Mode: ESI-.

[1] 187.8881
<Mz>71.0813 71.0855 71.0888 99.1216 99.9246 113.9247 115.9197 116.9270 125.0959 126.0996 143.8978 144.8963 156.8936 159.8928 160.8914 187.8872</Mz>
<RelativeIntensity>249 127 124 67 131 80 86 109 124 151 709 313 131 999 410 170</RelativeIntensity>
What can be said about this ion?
Likely inorganic or metal-containing ion. Confidence 0.80. Elutes at 1130 s. Energy setting: 21.5.

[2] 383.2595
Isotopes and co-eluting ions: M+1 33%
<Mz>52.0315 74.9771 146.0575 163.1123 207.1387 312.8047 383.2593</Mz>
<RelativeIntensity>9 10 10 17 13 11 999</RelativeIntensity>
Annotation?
Ion formula probably C25H35O3-. Confidence 0.74. Elutes at 1128 s. Energy setting: 21.5.
Peak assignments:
  163.1123 C11H15O-
  207.1387 C13H19O2-
  383.2593 C25H35O3- precursor

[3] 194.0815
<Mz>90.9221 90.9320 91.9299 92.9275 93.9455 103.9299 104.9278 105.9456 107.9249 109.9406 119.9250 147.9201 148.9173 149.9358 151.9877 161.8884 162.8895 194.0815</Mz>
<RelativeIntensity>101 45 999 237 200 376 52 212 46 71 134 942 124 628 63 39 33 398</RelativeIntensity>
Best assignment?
Likely inorganic or metal-containing ion. Confidence 0.80. The spectrum may be mixed. Elutes at 1119 s. Energy setting: 21.5.

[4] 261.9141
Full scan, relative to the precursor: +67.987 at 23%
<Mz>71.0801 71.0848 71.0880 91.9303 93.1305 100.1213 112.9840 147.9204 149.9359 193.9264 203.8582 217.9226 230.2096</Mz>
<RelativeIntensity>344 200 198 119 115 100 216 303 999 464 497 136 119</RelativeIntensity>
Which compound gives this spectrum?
Likely inorganic or metal-containing ion. Confidence 0.80. Elutes at 1120 s. Energy setting: 21.5.

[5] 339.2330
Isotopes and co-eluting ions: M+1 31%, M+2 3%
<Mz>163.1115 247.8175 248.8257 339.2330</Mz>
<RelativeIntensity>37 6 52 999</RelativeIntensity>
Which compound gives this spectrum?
The ion is C23H31O2-. Elutes at 1118 s. Energy setting: 21.5.

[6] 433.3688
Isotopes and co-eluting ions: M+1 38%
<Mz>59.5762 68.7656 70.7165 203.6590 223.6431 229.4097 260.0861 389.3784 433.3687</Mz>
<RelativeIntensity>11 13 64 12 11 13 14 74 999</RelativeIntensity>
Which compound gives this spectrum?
The ion is C28H49O3-. A better scan would help confirm this. Elutes at 1126 s. Energy setting: 21.5.

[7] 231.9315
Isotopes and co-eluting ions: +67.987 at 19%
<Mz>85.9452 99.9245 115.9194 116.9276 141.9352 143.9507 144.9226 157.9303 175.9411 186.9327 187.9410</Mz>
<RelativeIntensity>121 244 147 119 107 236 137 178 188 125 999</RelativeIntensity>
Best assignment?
Likely inorganic or metal-containing ion. Confidence 0.80. Elutes at 1125 s. Energy setting: 21.5.

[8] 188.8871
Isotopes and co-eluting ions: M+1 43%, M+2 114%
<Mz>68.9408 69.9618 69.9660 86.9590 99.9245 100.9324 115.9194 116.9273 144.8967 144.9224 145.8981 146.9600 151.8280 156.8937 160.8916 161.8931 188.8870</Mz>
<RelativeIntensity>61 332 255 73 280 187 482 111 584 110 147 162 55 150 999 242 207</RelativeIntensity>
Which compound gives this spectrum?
Likely inorganic or metal-containing ion. Confidence 0.80. Elutes at 1124 s. Energy setting: 21.5.

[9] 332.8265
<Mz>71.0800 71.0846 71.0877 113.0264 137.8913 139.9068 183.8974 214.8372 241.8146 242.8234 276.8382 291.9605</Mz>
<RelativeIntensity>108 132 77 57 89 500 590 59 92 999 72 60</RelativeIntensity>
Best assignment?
Likely inorganic or metal-containing ion. Confidence 0.80. Elutes at 1122 s. Energy setting: 21.5.

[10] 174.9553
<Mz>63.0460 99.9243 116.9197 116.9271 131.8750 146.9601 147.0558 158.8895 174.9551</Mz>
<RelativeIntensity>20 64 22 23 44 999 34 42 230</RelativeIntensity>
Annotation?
Likely inorganic or metal-containing ion. A better scan would help confirm this. Confidence 0.78. Elutes at 1129 s. Energy setting: 21.5.

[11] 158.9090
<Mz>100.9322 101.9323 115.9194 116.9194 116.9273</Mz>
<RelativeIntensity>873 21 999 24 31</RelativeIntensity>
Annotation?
Likely inorganic or metal-containing ion. Confidence 0.80. The spectrum may be mixed. Elutes at 1128 s. Energy setting: 21.5.

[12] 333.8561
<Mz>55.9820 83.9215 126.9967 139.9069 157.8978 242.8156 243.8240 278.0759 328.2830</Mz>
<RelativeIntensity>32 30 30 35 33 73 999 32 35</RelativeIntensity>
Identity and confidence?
Likely inorganic or metal-containing ion. A better scan would help confirm this. Confidence 0.78. Elutes at 1125 s. Energy setting: 21.5.

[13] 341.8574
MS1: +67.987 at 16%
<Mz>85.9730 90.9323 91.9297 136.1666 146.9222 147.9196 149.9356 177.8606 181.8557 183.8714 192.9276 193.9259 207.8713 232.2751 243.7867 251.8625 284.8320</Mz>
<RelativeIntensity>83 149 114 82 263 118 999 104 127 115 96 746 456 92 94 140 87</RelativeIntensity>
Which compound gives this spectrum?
Likely inorganic or metal-containing ion. Confidence 0.80. Elutes at 1129 s. Energy setting: 21.5.

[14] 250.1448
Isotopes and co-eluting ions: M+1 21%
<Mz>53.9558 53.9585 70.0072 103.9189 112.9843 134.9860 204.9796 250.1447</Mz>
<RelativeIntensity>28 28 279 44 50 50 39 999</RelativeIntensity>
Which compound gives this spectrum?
Likely inorganic or metal-containing ion. A better scan would help confirm this. Confidence 0.78. Elutes at 1125 s. Energy setting: 21.5.

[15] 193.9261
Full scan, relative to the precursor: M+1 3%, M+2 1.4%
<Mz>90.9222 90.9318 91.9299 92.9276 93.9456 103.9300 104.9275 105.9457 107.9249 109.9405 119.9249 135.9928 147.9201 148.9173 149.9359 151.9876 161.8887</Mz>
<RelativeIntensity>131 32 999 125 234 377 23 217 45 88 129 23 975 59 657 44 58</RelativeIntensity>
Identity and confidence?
Likely inorganic or metal-containing ion. Confidence 0.80. Elutes at 1124 s. Energy setting: 21.5.

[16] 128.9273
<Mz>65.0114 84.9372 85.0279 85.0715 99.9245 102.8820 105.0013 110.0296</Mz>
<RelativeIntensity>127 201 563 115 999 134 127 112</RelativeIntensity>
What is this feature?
Likely inorganic or metal-containing ion. A better scan would help confirm this. Confidence 0.78. The spectrum may be mixed. Elutes at 1130 s. Energy setting: 21.5.

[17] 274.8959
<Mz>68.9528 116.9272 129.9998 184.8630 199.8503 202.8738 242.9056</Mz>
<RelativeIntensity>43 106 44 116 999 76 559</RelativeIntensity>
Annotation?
Likely inorganic or metal-containing ion. Confidence 0.80. Elutes at 1128 s. Energy setting: 21.5.

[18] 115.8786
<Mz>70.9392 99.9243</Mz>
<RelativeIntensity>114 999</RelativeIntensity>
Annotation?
Likely inorganic or metal-containing ion. A better scan would help confirm this. Confidence 0.78. The spectrum may be mixed. Elutes at 1128 s. Energy setting: 21.5.

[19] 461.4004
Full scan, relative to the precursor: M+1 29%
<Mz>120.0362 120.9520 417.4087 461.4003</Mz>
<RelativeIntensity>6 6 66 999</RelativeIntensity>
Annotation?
The ion is C30H53O3-. Elutes at 1118 s. Energy setting: 21.5.

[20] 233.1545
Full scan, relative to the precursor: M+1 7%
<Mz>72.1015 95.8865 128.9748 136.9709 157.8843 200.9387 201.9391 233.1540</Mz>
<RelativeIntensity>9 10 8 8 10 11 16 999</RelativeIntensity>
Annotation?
Likely inorganic or metal-containing ion. A better scan would help confirm this. Confidence 0.78. Elutes at 1129 s. Energy setting: 21.5.

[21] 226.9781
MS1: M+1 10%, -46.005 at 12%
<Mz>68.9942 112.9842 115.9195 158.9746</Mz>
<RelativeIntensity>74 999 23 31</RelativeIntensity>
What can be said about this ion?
Likely inorganic or metal-containing ion. A better scan would help confirm this. Confidence 0.78. Elutes at 1128 s. Energy setting: 21.5.

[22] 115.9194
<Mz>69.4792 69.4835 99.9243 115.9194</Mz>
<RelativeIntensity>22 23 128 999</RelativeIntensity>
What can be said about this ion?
Likely inorganic or metal-containing ion. A better scan would help confirm this. Confidence 0.78. Elutes at 1129 s. Energy setting: 21.5.

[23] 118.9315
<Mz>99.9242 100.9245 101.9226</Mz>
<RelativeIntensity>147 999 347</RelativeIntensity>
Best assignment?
Likely inorganic or metal-containing ion. Confidence 0.80. The spectrum may be mixed. Elutes at 1130 s. Energy setting: 21.5.

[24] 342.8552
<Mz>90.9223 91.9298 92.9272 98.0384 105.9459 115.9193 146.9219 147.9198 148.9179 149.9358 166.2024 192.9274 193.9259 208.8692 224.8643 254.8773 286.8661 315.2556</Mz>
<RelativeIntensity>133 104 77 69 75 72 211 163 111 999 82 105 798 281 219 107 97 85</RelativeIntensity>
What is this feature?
Likely inorganic or metal-containing ion. Confidence 0.80. Elutes at 1128 s. Energy setting: 21.5.

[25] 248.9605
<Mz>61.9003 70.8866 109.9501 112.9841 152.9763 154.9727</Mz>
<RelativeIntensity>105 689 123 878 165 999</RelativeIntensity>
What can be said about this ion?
Likely inorganic or metal-containing ion. Confidence 0.80. Elutes at 1124 s. Energy setting: 21.5.

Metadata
Sample origin: Solanum lycopersicum
Acquired on: Thermo Q Exactive Plus Orbitrap
Sample metadata: strain: Moneymaker; material: roots; method: C30 reversed phase, negative mode; extract: isopropanol/chloroform/methanol lipid extraction; treatment: hypoxia (48 h waterlogging)
Study: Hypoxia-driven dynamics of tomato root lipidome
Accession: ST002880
